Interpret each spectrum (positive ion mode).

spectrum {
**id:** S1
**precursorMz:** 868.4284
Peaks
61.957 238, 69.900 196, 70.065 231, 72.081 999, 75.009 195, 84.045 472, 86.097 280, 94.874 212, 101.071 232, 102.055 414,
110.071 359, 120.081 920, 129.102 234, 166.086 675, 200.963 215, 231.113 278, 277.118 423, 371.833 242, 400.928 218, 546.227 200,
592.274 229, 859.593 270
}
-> By mass alone: 166.086 C9H12NO2+, 129.102 C6H13N2O+, 120.081 C8H10N+, 110.071 C5H8N3+, 102.055 C4H8NO2+, 101.071 C4H9N2O+, 86.097 C5H12N+, 84.045 C4H6NO+, 72.081 C4H10N+, 70.065 C4H8N+. Commonly read as 120.081 (phenylalanine immonium), 110.071 (histidine immonium), 86.097 (leucine or isoleucine immonium), though other structures fit.

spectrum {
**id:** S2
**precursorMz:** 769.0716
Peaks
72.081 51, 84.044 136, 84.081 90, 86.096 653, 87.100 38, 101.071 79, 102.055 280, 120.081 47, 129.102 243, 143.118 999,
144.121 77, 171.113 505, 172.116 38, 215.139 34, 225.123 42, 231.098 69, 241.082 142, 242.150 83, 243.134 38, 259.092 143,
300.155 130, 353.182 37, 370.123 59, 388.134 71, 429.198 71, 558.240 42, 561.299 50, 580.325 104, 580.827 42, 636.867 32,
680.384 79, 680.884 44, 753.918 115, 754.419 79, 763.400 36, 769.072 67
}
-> By mass alone: 171.113 C8H15N2O2+, 143.118 C7H15N2O+, 129.102 C6H13N2O+, 102.055 C4H8NO2+, 101.071 C4H9N2O+, 86.096 C5H12N+, 84.081 C5H10N+, 84.044 C4H6NO+, 72.081 C4H10N+. Commonly read as 86.096 (leucine or isoleucine immonium), though other structures fit.

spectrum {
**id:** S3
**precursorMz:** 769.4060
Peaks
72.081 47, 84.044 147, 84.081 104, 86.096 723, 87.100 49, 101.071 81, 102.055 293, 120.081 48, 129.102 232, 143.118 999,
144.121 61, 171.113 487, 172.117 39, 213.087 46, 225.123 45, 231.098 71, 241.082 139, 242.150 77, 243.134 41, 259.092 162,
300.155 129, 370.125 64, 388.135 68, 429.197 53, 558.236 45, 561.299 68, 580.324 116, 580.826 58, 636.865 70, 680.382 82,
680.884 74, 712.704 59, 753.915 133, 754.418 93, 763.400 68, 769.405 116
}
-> By mass alone: 171.113 C8H15N2O2+, 143.118 C7H15N2O+, 129.102 C6H13N2O+, 102.055 C4H8NO2+, 101.071 C4H9N2O+, 86.096 C5H12N+, 84.081 C5H10N+, 84.044 C4H6NO+. Commonly read as 86.096 (leucine or isoleucine immonium), though other structures fit.

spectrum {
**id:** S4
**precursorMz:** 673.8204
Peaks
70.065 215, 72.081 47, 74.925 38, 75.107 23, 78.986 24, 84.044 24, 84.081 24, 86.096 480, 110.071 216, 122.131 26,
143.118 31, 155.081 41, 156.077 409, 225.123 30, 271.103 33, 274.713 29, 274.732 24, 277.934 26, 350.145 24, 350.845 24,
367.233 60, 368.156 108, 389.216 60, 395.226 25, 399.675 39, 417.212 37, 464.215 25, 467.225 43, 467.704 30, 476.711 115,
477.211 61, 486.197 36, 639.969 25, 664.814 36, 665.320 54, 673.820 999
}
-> By mass alone: 156.077 C6H10N3O2+, 155.081 C7H11N2O2+, 143.118 C7H15N2O+, 110.071 C5H8N3+, 86.096 C5H12N+, 84.081 C5H10N+, 84.044 C4H6NO+, 72.081 C4H10N+, 70.065 C4H8N+. Commonly read as 110.071 (histidine immonium), 86.096 (leucine or isoleucine immonium), 70.065 (proline immonium), though other structures fit.

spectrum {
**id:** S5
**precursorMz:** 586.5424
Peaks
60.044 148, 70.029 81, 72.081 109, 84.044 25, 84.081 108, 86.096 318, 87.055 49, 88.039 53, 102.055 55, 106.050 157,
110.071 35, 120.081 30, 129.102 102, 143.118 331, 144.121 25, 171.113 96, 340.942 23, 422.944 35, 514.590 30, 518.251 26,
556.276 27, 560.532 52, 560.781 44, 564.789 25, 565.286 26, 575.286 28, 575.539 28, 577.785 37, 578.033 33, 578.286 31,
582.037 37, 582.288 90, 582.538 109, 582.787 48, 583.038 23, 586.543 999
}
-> By mass alone: 171.113 C8H15N2O2+, 143.118 C7H15N2O+, 129.102 C6H13N2O+, 120.081 C8H10N+, 110.071 C5H8N3+, 106.050 C3H8NO3+, 102.055 C4H8NO2+, 88.039 C3H6NO2+, 87.055 C3H7N2O+, 86.096 C5H12N+, 84.081 C5H10N+, 84.044 C4H6NO+, 72.081 C4H10N+, 70.029 C3H4NO+, 60.044 C2H6NO+. Commonly read as 86.096 (leucine or isoleucine immonium), 84.081 (lysine or pipecolate immonium), though other structures fit.

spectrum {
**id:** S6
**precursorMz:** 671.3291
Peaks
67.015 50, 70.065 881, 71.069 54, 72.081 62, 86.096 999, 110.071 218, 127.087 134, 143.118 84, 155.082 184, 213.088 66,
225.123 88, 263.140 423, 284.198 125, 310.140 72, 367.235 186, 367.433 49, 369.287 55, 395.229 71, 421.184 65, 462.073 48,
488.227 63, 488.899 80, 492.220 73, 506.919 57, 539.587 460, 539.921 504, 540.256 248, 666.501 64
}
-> By mass alone: 155.082 C7H11N2O2+, 143.118 C7H15N2O+, 127.087 C6H11N2O+, 110.071 C5H8N3+, 86.096 C5H12N+, 72.081 C4H10N+, 70.065 C4H8N+. Commonly read as 110.071 (histidine immonium), 86.096 (leucine or isoleucine immonium), 70.065 (proline immonium), though other structures fit.

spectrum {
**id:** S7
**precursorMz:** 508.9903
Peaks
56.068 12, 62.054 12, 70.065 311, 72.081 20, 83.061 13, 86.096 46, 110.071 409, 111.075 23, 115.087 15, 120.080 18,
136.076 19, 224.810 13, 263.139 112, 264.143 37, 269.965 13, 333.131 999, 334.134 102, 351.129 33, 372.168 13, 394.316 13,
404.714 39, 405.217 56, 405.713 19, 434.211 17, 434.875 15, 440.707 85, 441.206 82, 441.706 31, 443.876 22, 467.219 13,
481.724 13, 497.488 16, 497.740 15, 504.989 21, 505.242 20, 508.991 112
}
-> By mass alone: 110.071 C5H8N3+, 70.065 C4H8N+. Commonly read as 110.071 (histidine immonium), 70.065 (proline immonium), though other structures fit.

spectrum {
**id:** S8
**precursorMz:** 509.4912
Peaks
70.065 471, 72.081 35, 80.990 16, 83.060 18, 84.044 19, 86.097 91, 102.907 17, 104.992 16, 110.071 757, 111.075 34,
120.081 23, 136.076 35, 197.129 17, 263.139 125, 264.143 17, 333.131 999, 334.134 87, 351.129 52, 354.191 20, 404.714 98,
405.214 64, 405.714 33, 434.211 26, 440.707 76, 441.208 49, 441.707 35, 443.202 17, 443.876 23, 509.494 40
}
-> By mass alone: 110.071 C5H8N3+, 86.097 C5H12N+, 70.065 C4H8N+. Commonly read as 110.071 (histidine immonium), 70.065 (proline immonium), though other structures fit.
